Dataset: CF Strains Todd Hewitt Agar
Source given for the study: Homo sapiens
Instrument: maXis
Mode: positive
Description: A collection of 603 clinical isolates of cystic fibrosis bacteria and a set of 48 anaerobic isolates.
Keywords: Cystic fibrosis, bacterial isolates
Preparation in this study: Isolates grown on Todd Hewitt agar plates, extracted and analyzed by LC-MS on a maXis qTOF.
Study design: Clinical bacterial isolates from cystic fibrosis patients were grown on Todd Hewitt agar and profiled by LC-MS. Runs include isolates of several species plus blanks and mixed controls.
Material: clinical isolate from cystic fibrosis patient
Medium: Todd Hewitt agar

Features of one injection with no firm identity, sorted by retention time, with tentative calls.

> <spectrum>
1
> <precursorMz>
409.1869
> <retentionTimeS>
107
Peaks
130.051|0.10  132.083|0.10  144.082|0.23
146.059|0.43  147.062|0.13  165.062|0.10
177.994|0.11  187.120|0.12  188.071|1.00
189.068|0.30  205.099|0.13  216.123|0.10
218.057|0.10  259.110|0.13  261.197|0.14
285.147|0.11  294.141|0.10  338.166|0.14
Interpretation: Tentative composition C22H25N4O4+.
Peaks:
294.141 C14H20N3O4+
285.147 C18H21O3+
216.123 C10H18NO4+
189.068 C15H9+
188.071 C11H10NO2+
146.059 C9H8NO+

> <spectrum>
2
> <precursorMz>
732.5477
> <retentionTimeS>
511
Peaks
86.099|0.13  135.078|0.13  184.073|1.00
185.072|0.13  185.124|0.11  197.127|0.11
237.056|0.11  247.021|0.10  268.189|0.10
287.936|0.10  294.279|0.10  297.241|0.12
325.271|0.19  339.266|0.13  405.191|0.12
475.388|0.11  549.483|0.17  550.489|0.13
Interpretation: Tentative composition C40H79NO8P+. A better scan would help confirm this.
Peaks:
550.489 C31H69NO4P+
549.483 C35H65O4+
475.388 C27H56O4P+
325.271 C20H37O3+
297.241 C18H33O3+
294.279 C19H36NO+
268.189 C15H26NO3+
184.073 C5H15NO4P+

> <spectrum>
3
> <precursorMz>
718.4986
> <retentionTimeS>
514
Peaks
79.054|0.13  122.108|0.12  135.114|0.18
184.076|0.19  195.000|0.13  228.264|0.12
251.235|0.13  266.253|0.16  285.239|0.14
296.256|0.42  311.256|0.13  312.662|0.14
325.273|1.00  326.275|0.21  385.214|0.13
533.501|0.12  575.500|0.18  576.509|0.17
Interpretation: Tentative composition C38H73NO9P+.
Peaks:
575.500 C37H67O4+
533.501 C32H70O3P+
325.273 C20H37O3+
311.256 C19H35O3+
296.256 C18H34NO2+
285.239 C17H33O3+
251.235 C17H31O+
184.076 C12H10NO+
79.054 C6H7+

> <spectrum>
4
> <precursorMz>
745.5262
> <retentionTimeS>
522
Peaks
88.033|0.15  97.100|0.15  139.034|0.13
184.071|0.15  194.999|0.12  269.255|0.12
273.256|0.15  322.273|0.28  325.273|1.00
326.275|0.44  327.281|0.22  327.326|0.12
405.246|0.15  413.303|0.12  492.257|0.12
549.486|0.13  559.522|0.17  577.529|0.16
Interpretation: Small ions: 97.100 C7H13+.

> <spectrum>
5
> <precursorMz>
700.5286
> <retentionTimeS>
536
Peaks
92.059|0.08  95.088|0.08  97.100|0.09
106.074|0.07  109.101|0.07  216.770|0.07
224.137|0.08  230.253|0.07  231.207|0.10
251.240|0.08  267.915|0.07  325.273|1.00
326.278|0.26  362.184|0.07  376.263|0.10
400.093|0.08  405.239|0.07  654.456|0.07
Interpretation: Tentative composition C39H75NO7P+.
Peaks:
405.239 C20H38O6P+
325.273 C20H37O3+
109.101 C8H13+
97.100 C7H13+

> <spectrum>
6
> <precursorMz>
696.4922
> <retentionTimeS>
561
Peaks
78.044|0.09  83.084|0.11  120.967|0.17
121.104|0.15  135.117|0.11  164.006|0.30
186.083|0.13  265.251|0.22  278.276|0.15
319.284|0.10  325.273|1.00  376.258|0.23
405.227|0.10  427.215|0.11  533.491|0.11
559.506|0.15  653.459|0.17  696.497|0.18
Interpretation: Small ions: 135.117 C10H15+, 83.084 C6H11+.

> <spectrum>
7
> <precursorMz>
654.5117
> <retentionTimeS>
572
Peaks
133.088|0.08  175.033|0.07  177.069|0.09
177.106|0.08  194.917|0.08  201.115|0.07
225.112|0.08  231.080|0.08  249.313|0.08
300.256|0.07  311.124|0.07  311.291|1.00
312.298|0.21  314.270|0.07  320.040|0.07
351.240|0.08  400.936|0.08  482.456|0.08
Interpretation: Tentative composition C34H72NO10+. A better scan would help confirm this. Much of the strong signal is not assigned to this ion.

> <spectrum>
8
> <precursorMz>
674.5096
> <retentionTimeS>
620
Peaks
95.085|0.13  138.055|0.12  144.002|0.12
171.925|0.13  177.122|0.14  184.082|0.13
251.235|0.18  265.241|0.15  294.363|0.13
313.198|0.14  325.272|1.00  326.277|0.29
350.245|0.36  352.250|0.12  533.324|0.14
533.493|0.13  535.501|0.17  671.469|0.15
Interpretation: Small ions: 138.055 C7H8NO2+, 95.085 C7H11+.

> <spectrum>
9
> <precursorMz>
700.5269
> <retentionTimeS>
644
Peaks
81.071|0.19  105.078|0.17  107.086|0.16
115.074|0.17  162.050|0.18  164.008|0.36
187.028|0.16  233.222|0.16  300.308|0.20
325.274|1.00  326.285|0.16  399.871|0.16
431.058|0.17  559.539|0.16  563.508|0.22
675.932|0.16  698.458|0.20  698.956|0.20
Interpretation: Small ions: 107.086 C8H11+, 81.071 C6H9+.

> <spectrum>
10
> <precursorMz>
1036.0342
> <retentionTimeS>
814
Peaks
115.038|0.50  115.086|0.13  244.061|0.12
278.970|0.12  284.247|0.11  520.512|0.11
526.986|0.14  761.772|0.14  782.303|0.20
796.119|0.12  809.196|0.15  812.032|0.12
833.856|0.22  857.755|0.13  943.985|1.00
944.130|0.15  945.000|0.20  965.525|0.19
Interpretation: Small ions: 115.086 C5H11N2O+, 115.038 C5H7O3+.

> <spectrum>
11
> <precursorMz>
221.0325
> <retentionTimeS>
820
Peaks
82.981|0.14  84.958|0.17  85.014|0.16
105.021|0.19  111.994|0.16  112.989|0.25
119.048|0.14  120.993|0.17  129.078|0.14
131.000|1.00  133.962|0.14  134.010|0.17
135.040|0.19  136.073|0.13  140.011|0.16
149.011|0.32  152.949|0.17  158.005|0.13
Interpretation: Formula candidates: C6H10N2O5P+, score 0.22; C7H10ClN2O4+, score 0.18.
